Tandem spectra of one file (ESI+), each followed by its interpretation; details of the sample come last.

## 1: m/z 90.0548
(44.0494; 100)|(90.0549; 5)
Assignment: C3H8NO2+; most likely C3H7NO2 as [M+H]+. No structure assigned. This scan alone may not settle the call. Retention time: 10.0 min. Energy setting: 50.
Possible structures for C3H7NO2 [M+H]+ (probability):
  Alanine, CC(N)C(=O)O 0.31
  Sarcosine, CNCC(=O)O 0.03
  not listed 0.66
Peak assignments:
  90.0549 C3H8NO2+ precursor
  44.0494 C2H6N+ (loss of CH2O2)

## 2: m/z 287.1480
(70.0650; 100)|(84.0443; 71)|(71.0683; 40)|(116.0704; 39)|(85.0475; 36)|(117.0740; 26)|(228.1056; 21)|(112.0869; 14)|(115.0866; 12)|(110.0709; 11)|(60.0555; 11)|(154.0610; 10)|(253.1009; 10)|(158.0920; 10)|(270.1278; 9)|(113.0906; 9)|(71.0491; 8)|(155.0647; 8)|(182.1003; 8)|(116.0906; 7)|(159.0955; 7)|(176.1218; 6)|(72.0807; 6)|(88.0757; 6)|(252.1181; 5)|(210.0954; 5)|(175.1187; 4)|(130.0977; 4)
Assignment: By mass alone: 158.0920 C6H12N3O2+, 154.0610 C6H8N3O2+, 116.0704 C5H10NO2+, 115.0866 C5H11N2O+, 112.0869 C5H10N3+, 110.0709 C5H8N3+, 88.0757 C4H10NO+, 84.0443 C4H6NO+, 72.0807 C4H10N+, 71.0491 C4H7O+, 70.0650 C4H8N+. Commonly read as 84.0443 (glutamate or glutamine fragment), 70.0650 (proline immonium), though other structures fit. The spectrum may be mixed. Retention time: 10.0 min. Energy setting: 50.

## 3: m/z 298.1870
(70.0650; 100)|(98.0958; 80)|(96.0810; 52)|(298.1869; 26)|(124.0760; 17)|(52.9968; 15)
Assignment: Tentative composition C13H24N5O3+. Retention time: 10.0 min. Energy setting: 50.
Peak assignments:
  298.1869 C13H24N5O3+ precursor
  124.0760 C7H10NO+
  98.0958 C6H12N+
  96.0810 C6H10N+
  70.0650 C4H8N+

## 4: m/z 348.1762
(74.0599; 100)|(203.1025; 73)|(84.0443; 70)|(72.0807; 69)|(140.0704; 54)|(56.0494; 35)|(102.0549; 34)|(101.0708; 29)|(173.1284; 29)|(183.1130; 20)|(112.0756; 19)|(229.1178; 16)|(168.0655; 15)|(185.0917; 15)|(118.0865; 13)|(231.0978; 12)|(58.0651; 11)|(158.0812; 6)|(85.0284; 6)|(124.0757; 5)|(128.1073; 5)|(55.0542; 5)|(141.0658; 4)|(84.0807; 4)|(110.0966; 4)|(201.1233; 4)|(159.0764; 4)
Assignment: Tentatively Thr-Val-Glu, CC(C)C(NC(=O)C(N)C(C)O)C(=O)NC(CCC(=O)O)C(=O)O or a related isomer (C14H25N3O7, [M+H]+). Retention time: 10.0 min. Energy setting: 50.
Possible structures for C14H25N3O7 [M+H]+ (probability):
  Thr-Val-Glu, CC(C)C(NC(=O)C(N)C(C)O)C(=O)NC(CCC(=O)O)C(=O)O 0.43
  not listed 0.57
Peak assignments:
  231.0978 C9H15N2O5+
  229.1178 C10H17N2O4+
  203.1025 C8H15N2O4+
  201.1233 C9H17N2O3+
  185.0917 C8H13N2O3+
  183.1130 C9H15N2O2+
  173.1284 C8H17N2O2+
  168.0655 C8H10NO3+
  159.0764 C6H11N2O3+
  158.0812 C7H12NO3+
  141.0658 C6H9N2O2+
  140.0704 C7H10NO2+
  128.1073 C7H14NO+
  124.0757 C7H10NO+
  118.0865 C5H12NO2+
  112.0756 C6H10NO+
  110.0966 C7H12N+
  102.0549 C4H8NO2+
  101.0708 C4H9N2O+
  85.0284 C4H5O2+
  84.0807 C5H10N+
  84.0443 C4H6NO+
  74.0599 C3H8NO+
  72.0807 C4H10N+
  58.0651 C3H8N+
  56.0494 C3H6N+
  55.0542 C4H7+

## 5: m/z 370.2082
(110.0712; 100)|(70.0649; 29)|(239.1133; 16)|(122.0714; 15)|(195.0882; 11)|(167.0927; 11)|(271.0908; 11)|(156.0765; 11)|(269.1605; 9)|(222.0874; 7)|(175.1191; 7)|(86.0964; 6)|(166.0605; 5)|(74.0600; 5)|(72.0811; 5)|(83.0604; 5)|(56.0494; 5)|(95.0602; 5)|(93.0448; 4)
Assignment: Tentatively CCC(C)C(NC(=O)C(Cc1cnc[nH]1)NC(=O)C(N)C(C)O)C(=O)O or a related isomer (C16H27N5O5, [M+H]+). Likely class: Polypeptides. Retention time: 10.0 min. Energy setting: 50.
Peak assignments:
  271.0908 C9H13N5O5+•
  269.1605 C12H21N4O3+
  239.1133 C10H15N4O3+
  222.0874 C10H12N3O3+
  195.0882 C8H11N4O2+
  175.1191 C6H15N4O2+
  167.0927 C7H11N4O+
  166.0605 C7H8N3O2+
  156.0765 C6H10N3O2+
  122.0714 C6H8N3+
  110.0712 C5H8N3+
  95.0602 C5H7N2+
  93.0448 C5H5N2+
  86.0964 C5H12N+
  83.0604 C4H7N2+
  74.0600 C3H8NO+
  72.0811 C4H10N+
  70.0649 C4H8N+
  56.0494 C3H6N+

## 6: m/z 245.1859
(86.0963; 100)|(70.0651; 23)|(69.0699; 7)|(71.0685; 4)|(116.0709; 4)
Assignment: Tentatively H-Leu-Ile-OH, CCC(C)C(NC(=O)C(N)CC(C)C)C(=O)O or a related isomer (C12H24N2O3, [M+H]+). Likely class: Carboxylic acids and derivatives. Retention time: 10.0 min. Energy setting: 50.
Peak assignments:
  116.0709 C5H10NO2+
  86.0963 C5H12N+
  70.0651 C4H8N+
  69.0699 C5H9+

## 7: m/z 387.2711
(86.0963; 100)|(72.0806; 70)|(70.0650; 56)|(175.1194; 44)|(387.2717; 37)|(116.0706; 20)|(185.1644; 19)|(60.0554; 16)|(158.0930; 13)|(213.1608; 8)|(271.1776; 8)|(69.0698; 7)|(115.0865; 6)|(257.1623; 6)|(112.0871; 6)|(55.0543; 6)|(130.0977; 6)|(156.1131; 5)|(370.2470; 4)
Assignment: Tentatively VIR, CCC(C)C(NC(=O)C(N)C(C)C)C(=O)NC(CCCN=C(N)N)C(=O)O or a related isomer (C17H34N6O4, [M+H]+). Likely class: Polypeptides. Retention time: 10.0 min. Energy setting: 50.
Possible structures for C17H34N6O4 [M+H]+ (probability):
  VIR, CCC(C)C(NC(=O)C(N)C(C)C)C(=O)NC(CCCN=C(N)N)C(=O)O 0.18
  valylleucylarginine, CC(C)CC(NC(=O)C(N)C(C)C)C(=O)NC(CCCN=C(N)N)C(=O)O 0.10
  not listed 0.72
Peak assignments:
  387.2717 C17H35N6O4+ precursor
  185.1644 C10H21N2O+
  175.1194 C6H15N4O2+
  158.0930 C6H12N3O2+
  156.1131 C7H14N3O+
  130.0977 C5H12N3O+
  116.0706 C5H10NO2+
  115.0865 C5H11N2O+
  112.0871 C5H10N3+
  86.0963 C5H12N+
  72.0806 C4H10N+
  70.0650 C4H8N+
  69.0698 C5H9+
  55.0543 C4H7+

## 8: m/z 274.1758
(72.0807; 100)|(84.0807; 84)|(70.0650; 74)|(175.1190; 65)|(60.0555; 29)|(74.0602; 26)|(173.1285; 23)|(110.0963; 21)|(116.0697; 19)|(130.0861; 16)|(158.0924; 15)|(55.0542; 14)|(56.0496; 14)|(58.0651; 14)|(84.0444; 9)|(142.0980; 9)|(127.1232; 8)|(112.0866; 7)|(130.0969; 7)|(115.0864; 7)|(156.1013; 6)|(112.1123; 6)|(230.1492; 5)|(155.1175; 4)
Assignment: Tentative composition C12H24N3O4+. Retention time: 10.0 min. Energy setting: 50.
Peak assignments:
  230.1492 C10H20N3O3+ (loss of C2H4O)
  173.1285 C8H17N2O2+
  158.0924 C6H12N3O2+
  156.1013 C8H14NO2+
  155.1175 C8H15N2O+
  142.0980 C6H12N3O+
  130.0969 C5H12N3O+
  130.0861 C6H12NO2+
  127.1232 C7H15N2+
  116.0697 C5H10NO2+
  115.0864 C5H11N2O+
  112.1123 C7H14N+
  112.0866 C5H10N3+
  110.0963 C7H12N+
  84.0807 C5H10N+
  84.0444 C4H6NO+
  74.0602 C3H8NO+
  72.0807 C4H10N+
  70.0650 C4H8N+
  58.0651 C3H8N+
  56.0496 C3H6N+
  55.0542 C4H7+

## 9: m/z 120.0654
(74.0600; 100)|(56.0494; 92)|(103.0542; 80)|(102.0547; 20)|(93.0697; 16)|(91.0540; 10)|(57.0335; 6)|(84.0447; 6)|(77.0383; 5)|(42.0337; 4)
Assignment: Tentatively threonine, CC(O)C(N)C(=O)O (C4H9NO3, [M+H]+). Likely class: Carboxylic acids and derivatives. Retention time: 10.0 min. Energy setting: 50.
Possible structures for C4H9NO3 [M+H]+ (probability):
  threonine, CC(O)C(N)C(=O)O 0.59
  O=C(O)CNCCO 0.07
  not listed 0.34
Peak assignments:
  102.0547 C4H8NO2+ (loss of H2O)
  84.0447 C4H6NO+ (loss of 2 H2O)
  74.0600 C3H8NO+ (loss of CH2O2)
  57.0335 C3H5O+ (loss of CH5NO2)
  56.0494 C3H6N+ (loss of CH2O2 + H2O)
  42.0337 C2H4N+ (loss of C2H6O3)

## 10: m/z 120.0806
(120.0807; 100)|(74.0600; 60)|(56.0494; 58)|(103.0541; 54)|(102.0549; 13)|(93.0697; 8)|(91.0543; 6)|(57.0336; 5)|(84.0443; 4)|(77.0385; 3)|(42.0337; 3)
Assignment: Composition C8H10N+; not identified further. The spectrum may be mixed. Retention time: 10.0 min. Energy setting: 50.
Peak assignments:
  120.0807 C8H10N+ precursor
  103.0541 C8H7+ (loss of NH3)
  93.0697 C7H9+ (loss of HCN)
  91.0543 C7H7+ (loss of CH3N)
  77.0385 C6H5+ (loss of C2H5N)
  56.0494 C3H6N+ (loss of C5H4)
  42.0337 C2H4N+ (loss of C6H6)

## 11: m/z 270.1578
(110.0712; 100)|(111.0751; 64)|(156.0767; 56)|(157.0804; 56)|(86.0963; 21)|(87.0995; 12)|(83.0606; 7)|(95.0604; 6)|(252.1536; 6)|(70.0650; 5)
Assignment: By mass alone: 156.0767 C6H10N3O2+, 110.0712 C5H8N3+, 95.0604 C5H7N2+, 86.0963 C5H12N+, 83.0606 C4H7N2+. Commonly read as 110.0712 (histidine immonium), 86.0963 (leucine or isoleucine immonium), though other structures fit. The spectrum may be mixed. Retention time: 10.0 min. Energy setting: 50.

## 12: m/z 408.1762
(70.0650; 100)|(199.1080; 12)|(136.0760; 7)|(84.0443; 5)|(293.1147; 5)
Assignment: [M+H]+ of C19H25N3O7; probably Pro-Glu-Tyr, O=C(O)CCC(NC(=O)C1CCCN1)C(=O)NC(Cc1ccc(O)cc1)C(=O)O or a near isomer. Retention time: 10.0 min. Energy setting: 50.
Possible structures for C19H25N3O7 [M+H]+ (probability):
  Pro-Glu-Tyr, O=C(O)CCC(NC(=O)C1CCCN1)C(=O)NC(Cc1ccc(O)cc1)C(=O)O 0.74
  not listed 0.26
Peak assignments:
  199.1080 C9H15N2O3+
  136.0760 C8H10NO+
  84.0443 C4H6NO+
  70.0650 C4H8N+

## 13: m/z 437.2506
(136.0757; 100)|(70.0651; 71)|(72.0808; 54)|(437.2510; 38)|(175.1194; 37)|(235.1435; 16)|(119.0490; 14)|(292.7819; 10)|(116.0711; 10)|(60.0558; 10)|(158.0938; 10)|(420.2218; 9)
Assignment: Tentatively Tyr-Val-Arg, CC(C)C(NC(=O)C(N)Cc1ccc(O)cc1)C(=O)NC(CCCN=C(N)N)C(=O)O or a related isomer (C20H32N6O5, [M+H]+). Likely class: Polypeptides. Retention time: 10.0 min. Energy setting: 50.
Possible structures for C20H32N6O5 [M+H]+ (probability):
  Tyr-Val-Arg, CC(C)C(NC(=O)C(N)Cc1ccc(O)cc1)C(=O)NC(CCCN=C(N)N)C(=O)O 0.24
  not listed 0.76
Peak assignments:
  437.2510 C20H33N6O5+ precursor
  235.1435 C13H19N2O2+
  175.1194 C6H15N4O2+
  136.0757 C8H10NO+
  119.0490 C8H7O+
  116.0711 C5H10NO2+
  72.0808 C4H10N+
  70.0651 C4H8N+

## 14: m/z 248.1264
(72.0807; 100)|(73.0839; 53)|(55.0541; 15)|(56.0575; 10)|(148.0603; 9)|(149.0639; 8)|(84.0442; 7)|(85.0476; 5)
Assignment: By mass alone: 84.0442 C4H6NO+, 72.0807 C4H10N+, 55.0541 C4H7+. The spectrum may be mixed. Retention time: 10.0 min. Energy setting: 50.

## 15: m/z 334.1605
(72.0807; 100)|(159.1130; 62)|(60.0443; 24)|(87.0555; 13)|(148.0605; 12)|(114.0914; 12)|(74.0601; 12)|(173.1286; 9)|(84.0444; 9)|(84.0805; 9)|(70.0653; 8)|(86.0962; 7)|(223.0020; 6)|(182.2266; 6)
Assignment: Tentatively Ser-Val-Glu, CC(C)C(NC(=O)C(N)CO)C(=O)NC(CCC(=O)O)C(=O)O or a related isomer (C13H23N3O7, [M+H]+). Likely class: Polypeptides. Retention time: 10.0 min. Energy setting: 50.
Possible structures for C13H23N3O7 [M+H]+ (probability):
  Ser-Val-Glu, CC(C)C(NC(=O)C(N)CO)C(=O)NC(CCC(=O)O)C(=O)O 0.57
  not listed 0.43
Peak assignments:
  173.1286 C8H17N2O2+
  159.1130 C7H15N2O2+
  148.0605 C5H10NO4+
  114.0914 C6H12NO+
  87.0555 C3H7N2O+
  86.0962 C5H12N+
  84.0805 C5H10N+
  84.0444 C4H6NO+
  74.0601 C3H8NO+
  72.0807 C4H10N+
  70.0653 C4H8N+
  60.0443 C2H6NO+

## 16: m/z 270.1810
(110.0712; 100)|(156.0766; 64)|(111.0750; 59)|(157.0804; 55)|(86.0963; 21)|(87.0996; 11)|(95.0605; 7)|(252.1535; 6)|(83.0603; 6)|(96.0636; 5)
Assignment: Composition C13H24N3O3+; not identified further. Likely class: Carboxylic acids and derivatives. This scan alone may not settle the call. The spectrum may be mixed. Retention time: 10.0 min. Energy setting: 50.
Peak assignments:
  156.0766 C6H10N3O2+
  110.0712 C5H8N3+
  95.0605 C5H7N2+
  86.0963 C5H12N+
  83.0603 C4H7N2+

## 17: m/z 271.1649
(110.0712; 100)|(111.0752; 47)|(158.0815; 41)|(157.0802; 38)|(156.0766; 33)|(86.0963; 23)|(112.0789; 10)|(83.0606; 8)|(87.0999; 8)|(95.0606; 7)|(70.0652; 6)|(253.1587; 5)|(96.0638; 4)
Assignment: By mass alone: 110.0712 C5H8N3+, 95.0606 C5H7N2+, 86.0963 C5H12N+, 83.0606 C4H7N2+, 70.0652 C4H8N+. Commonly read as 110.0712 (histidine immonium), 86.0963 (leucine or isoleucine immonium), though other structures fit. The spectrum may be mixed. Retention time: 10.0 min. Energy setting: 50.

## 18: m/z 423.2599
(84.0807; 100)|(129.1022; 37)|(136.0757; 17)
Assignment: C21H35N4O5+; most likely C21H34N4O5 as [M+H]+. No structure assigned. Likely class: Polypeptides. Retention time: 10.0 min. Energy setting: 50.
Possible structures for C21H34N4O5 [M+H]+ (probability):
  Lys-Tyr-Leu, CC(C)CC(NC(=O)C(Cc1ccc(O)cc1)NC(=O)C(N)CCCCN)C(=O)O 0.30
  Lys-Tyr-Ile, CCC(C)C(NC(=O)C(Cc1ccc(O)cc1)NC(=O)C(N)CCCCN)C(=O)O 0.14
  not listed 0.56
Peak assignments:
  136.0757 C8H10NO+
  129.1022 C6H13N2O+
  84.0807 C5H10N+

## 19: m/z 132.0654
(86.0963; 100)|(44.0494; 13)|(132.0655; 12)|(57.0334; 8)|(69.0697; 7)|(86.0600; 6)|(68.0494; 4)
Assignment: Composition C5H10NO3+; not identified further. Much of the strong signal is not assigned to this ion. The spectrum may be mixed. Retention time: 10.0 min. Energy setting: 50.

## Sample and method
Source: Escherichia coli
Acquired on: Thermo Orbitrap Exploris 240
Run details: dose: 4x MIC; material: culture supernatant; time: 2 h; strain: clinical isolate
Dataset: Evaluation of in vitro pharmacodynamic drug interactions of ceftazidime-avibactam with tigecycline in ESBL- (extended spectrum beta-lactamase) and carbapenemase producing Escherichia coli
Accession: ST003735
